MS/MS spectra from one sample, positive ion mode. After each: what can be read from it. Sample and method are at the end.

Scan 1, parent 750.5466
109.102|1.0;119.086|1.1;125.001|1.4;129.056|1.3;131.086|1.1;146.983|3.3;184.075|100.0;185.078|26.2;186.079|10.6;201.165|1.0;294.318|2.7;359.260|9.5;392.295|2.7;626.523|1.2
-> Best ion formula, uncertain: C43H77NO7P+. Class: Glycerophospholipids. Confidence 0.82. tR 1261 s.
Annotated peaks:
  m/z 184.075 C5H15NO4P+
  m/z 359.260 C23H35O3+

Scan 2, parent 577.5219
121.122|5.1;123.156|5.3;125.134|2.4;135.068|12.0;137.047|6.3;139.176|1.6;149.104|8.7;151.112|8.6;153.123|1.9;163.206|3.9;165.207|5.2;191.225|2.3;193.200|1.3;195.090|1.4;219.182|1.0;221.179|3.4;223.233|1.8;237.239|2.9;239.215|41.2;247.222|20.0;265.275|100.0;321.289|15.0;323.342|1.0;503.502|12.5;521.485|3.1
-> Best ion formula, uncertain: C37H69O4+. This scan alone may not settle the call. Some main peaks are unassigned, so the spectrum may be mixed. tR 1262 s.

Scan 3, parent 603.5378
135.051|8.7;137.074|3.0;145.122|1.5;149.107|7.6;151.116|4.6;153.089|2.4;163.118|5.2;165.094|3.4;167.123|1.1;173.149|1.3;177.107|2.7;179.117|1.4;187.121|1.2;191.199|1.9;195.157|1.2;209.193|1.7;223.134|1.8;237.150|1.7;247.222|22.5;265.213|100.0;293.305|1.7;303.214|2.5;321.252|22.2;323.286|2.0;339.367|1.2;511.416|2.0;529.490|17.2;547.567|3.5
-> Best ion formula, uncertain: C39H71O4+. This scan alone may not settle the call. Some main peaks are unassigned, so the spectrum may be mixed. tR 1270 s.

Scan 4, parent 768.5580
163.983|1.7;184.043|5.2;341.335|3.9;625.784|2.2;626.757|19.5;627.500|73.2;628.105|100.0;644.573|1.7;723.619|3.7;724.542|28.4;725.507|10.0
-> Best ion formula, uncertain: C43H79NO8P+. Some main peaks are unassigned, so the spectrum may be mixed. tR 1273 s.

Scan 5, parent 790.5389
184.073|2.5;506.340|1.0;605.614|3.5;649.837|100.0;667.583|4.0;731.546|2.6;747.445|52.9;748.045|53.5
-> Best ion formula, uncertain: C43H78NNaO8P+. This scan alone may not settle the call. Some main peaks are unassigned, so the spectrum may be mixed. tR 1278 s.

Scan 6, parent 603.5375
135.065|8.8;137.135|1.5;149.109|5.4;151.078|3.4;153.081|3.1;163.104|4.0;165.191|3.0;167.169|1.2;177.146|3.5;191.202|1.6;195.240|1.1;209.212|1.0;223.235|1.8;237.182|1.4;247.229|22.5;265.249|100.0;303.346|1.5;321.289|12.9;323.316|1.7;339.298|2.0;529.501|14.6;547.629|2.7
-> Best ion formula, uncertain: C39H71O4+. Some main peaks are unassigned, so the spectrum may be mixed. tR 1280 s.

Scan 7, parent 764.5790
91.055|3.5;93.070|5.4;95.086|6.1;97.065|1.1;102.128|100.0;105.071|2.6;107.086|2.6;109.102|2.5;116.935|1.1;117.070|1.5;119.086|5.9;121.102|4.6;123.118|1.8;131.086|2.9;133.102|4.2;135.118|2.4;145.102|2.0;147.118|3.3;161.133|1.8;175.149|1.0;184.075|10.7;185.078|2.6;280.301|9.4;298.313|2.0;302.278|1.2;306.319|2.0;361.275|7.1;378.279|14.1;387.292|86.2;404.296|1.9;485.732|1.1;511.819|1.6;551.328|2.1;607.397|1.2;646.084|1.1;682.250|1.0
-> Low-mass fragments fit 119.086 C9H11+, 102.128 C6H16N+, 95.086 C7H11+, 93.070 C7H9+. tR 1282 s.

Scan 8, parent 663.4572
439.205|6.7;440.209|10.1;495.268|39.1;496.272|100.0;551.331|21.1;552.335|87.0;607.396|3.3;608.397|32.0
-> [M+H]+ of C42H63O4P, probably Tris(2,4-di-tert-butylphenyl)phosphate, CC(C)(C)c1ccc(OP(=O)(Oc2ccc(C(C)(C)C)cc2C(C)(C)C)Oc2ccc(C(C)(C)C)cc2C(C)(C)C)c(C(C)(C)C)c1. tR 1289 s.

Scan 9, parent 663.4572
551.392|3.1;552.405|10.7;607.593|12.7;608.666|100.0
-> Ion formula C42H64O4P+; adduct and structure open. This scan alone may not settle the call. Some main peaks are unassigned, so the spectrum may be mixed. tR 1289 s.

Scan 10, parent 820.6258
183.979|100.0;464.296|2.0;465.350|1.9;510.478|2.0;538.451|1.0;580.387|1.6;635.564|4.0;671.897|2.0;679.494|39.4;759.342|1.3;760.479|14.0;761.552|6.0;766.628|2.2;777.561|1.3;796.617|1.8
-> Ion formula C48H87NO7P+; adduct and structure open. This scan alone may not settle the call. tR 1297 s.

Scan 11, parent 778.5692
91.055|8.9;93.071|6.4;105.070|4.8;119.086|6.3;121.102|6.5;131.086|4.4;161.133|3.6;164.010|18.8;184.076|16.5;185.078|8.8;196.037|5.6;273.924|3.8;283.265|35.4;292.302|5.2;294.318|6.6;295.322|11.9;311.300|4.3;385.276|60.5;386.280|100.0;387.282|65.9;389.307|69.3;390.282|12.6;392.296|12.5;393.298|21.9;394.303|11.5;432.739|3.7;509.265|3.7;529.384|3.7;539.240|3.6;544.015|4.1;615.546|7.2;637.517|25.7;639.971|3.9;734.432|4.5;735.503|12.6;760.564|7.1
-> Best ion formula, uncertain: C45H79NO7P+. The selected precursor is its M+2 isotope peak. Confidence 0.60. tR 1302 s.

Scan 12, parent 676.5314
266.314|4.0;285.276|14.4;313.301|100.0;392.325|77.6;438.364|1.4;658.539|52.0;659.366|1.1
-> Best ion formula, uncertain: C37H75NO7P+. This scan alone may not settle the call. tR 1311 s.

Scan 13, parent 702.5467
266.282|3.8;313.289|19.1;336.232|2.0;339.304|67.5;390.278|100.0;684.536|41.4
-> Best ion formula, uncertain: C39H77NO7P+. This scan alone may not settle the call. tR 1312 s.

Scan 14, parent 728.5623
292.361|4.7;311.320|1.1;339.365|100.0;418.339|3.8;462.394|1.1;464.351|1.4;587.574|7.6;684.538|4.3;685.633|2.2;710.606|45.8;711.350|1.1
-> Best ion formula, uncertain: C41H79NO7P+. This scan alone may not settle the call. Confidence 0.84. tR 1318 s.
Annotated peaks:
  m/z 339.365 C23H47O+
  m/z 684.538 C39H75NO6P+ (loss of C2H4O)

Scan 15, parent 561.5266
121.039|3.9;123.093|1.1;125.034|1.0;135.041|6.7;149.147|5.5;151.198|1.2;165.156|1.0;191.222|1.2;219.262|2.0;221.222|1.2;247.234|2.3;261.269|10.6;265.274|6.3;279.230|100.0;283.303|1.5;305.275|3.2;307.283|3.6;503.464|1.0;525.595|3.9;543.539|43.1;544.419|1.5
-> Best ion formula, uncertain: C37H69O3+. This scan alone may not settle the call. tR 1319 s.

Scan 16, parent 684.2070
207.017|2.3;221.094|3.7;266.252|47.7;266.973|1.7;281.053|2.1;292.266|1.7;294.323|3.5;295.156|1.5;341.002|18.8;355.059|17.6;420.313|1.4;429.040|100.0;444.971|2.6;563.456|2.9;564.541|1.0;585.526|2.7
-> Likely siloxane background ion. This scan alone may not settle the call. Confidence 0.93. tR 1320 s.

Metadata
Source: Homo sapiens
MS platform: LTQ Orbitrap Velos
This injection: time: 48 h; strain: HEK293T; material: cells; treatment: empty vector control (PLVX)
Study: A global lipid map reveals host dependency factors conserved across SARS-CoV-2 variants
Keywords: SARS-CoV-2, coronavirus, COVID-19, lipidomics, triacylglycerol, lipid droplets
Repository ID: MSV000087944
